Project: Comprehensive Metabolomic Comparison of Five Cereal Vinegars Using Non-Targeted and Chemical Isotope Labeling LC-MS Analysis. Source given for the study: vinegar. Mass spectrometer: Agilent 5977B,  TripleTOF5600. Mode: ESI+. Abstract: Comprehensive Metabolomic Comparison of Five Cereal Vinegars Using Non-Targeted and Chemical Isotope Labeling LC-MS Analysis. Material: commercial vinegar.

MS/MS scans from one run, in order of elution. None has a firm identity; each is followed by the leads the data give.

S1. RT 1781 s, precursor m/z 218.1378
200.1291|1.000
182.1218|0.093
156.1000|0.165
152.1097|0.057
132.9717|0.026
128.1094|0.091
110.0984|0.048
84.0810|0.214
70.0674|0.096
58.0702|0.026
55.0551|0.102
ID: Ion formula probably C10H20NO4+. This spectrum alone may not be enough to confirm it. Confidence 0.71.
Annotated peaks: 200.1291 C10H18NO3+ (loss of H2O); 84.0810 C5H10N+ (loss of C5H10O4); 55.0551 C4H7+ (loss of C6H13NO4)

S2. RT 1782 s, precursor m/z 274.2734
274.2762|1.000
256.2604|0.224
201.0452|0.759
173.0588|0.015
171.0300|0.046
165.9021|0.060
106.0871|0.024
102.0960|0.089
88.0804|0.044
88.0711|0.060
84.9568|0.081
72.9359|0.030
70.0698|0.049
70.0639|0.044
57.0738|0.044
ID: Ion formula C16H36NO2+; adduct and structure open.

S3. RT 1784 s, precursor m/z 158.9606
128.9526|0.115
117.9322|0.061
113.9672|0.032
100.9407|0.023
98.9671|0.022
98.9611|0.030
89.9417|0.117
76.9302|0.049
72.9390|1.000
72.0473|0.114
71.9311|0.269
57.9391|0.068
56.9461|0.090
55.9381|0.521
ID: Reads as inorganic or metal-containing ion. Confidence 0.80.

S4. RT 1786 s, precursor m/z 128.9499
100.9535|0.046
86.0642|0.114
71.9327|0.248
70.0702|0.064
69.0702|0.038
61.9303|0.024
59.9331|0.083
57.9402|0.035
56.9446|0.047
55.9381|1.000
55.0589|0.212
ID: Reads as inorganic or metal-containing ion. Confidence 0.80.

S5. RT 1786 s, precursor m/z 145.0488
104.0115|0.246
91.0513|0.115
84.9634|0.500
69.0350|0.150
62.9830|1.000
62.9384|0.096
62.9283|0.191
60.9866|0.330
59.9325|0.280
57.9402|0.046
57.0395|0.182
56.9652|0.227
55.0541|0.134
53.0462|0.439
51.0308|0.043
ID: Ion formula C6H9O4+; adduct and structure open. Some main peaks are unassigned, so the spectrum may be mixed.

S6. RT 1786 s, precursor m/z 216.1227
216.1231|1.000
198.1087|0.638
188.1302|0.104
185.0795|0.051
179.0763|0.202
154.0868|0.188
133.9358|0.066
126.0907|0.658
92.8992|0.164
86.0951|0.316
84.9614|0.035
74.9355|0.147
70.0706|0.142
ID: Ion formula probably C10H18NO4+.

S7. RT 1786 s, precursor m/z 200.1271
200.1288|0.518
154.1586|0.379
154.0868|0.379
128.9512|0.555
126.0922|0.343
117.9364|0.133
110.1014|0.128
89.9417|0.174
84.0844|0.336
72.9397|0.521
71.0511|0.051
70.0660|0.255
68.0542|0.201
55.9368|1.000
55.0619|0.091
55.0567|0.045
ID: Ion formula probably C10H18NO3+. Another ion of the same compound would help confirm this. Some main peaks are unassigned, so the spectrum may be mixed.

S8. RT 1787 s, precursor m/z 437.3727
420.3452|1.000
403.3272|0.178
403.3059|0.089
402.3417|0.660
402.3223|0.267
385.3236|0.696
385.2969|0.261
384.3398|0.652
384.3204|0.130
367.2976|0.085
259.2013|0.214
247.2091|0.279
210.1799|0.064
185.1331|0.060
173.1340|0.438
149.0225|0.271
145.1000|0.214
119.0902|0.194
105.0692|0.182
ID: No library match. No formula scored well. Mass differences fit NH3 to 420.3452. Low-mass fragments fit 173.1340 C13H17+.

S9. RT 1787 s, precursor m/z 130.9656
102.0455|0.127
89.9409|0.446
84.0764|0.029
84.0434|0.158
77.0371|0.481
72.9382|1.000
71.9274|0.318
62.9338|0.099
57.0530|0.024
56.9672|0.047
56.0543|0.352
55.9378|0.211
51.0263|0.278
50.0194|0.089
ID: Reads as inorganic or metal-containing ion. Confidence 0.80.

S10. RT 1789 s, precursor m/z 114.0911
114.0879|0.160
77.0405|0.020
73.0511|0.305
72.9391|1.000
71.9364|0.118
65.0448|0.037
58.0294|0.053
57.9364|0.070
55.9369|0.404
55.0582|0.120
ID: Ion formula C6H12NO+; adduct and structure open. Another ion of the same compound would help confirm this. Some main peaks are unassigned, so the spectrum may be mixed.

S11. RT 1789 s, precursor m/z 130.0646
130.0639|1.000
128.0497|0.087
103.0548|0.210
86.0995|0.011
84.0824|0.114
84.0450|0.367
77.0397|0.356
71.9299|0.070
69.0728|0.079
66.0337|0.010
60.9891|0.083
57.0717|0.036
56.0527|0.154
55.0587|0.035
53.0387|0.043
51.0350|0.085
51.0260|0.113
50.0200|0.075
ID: Ion formula C9H8N+; adduct and structure open.

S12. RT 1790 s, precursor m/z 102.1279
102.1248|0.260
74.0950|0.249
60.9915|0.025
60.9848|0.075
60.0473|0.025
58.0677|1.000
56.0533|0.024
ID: Ion formula probably C6H16N+. This spectrum alone may not be enough to confirm it. Some main peaks are unassigned, so the spectrum may be mixed.

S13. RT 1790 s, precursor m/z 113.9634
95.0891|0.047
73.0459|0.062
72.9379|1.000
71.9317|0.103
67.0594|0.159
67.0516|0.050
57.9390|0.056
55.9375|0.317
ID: Reads as inorganic or metal-containing ion. Confidence 0.80.

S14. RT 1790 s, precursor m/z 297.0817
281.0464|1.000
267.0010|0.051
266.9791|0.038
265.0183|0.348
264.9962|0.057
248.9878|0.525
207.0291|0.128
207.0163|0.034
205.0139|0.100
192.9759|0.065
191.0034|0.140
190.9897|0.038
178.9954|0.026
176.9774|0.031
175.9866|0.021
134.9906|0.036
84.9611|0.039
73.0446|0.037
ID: Reads as siloxane background ion. Confidence 0.95.

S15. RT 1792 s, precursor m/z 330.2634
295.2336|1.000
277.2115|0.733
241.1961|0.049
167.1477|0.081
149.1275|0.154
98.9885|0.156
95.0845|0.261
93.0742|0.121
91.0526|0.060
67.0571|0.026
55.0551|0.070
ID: Ion formula probably C18H36NO4+. This spectrum alone may not be enough to confirm it. Some main peaks are unassigned, so the spectrum may be mixed.

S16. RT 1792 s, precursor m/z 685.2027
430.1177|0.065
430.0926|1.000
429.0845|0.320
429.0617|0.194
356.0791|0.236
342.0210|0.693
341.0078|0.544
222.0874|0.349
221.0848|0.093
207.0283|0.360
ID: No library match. Ranked ion formulas (unconfirmed): C24H37N4O19+ (score 0.10, explains 100%).

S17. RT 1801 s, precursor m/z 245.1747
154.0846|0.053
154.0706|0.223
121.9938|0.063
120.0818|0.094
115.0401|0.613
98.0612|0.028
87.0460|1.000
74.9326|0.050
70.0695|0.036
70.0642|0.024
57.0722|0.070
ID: Ion formula probably C13H25O4+. This spectrum alone may not be enough to confirm it. Some main peaks are unassigned, so the spectrum may be mixed.

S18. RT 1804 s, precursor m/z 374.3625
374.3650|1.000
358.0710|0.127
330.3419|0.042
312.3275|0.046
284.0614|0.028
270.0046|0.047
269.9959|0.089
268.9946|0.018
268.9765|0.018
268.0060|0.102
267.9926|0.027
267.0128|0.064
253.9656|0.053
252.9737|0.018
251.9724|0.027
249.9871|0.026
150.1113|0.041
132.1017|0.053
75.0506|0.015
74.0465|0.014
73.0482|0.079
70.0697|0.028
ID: Ion formula probably C22H48NO3+.

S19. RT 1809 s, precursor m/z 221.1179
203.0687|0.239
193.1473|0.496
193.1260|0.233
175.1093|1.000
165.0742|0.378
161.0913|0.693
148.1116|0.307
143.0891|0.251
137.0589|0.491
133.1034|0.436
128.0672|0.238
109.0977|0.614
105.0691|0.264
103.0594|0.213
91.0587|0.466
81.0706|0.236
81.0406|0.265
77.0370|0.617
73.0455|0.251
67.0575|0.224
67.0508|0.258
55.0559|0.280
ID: Likely formula C13H16O3 ([M+H]+, ion C13H17O3+). Some main peaks are unassigned, so the spectrum may be mixed.

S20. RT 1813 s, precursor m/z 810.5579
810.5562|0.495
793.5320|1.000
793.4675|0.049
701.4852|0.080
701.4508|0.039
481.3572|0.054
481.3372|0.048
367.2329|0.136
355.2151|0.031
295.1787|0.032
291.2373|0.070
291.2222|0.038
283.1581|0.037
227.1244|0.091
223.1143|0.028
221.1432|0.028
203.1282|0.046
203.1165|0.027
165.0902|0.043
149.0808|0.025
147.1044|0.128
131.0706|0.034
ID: Likely formula C41H76O14 ([M+NH4]+, ion C41H80NO14+). Confidence 0.74.
Annotated peaks: 810.5562 C41H80NO14+ (precursor); 793.5320 C41H77O14+ (loss of NH3); 701.4852 C38H69O11+ (loss of C3H11NO3); 481.3372 C24H49O9+; 367.2329 C17H35O8+; 203.1282 C10H19O4+; 165.0902 C10H13O2+

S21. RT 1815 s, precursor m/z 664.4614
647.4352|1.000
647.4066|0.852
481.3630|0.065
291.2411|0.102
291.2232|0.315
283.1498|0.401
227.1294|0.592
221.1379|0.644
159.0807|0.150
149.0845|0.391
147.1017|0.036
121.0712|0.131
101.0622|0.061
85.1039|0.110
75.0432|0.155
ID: Ion formula probably C34H66NO11+. Confidence 0.55.
Annotated peaks: 647.4352 C34H63O11+ (loss of NH3); 283.1498 C22H19+; 227.1294 C12H19O4+; 221.1379 C10H21O5+; 159.0807 C11H11O+; 75.0432 C3H7O2+

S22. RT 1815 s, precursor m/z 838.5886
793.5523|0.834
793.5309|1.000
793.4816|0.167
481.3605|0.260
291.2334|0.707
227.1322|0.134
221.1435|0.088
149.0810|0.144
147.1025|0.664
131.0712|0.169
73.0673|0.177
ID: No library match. No formula scored well. Mass differences fit C2H7N to 793.5309. Low-mass fragments fit 147.1025 C7H15O3+, 131.0712 C6H11O3+.
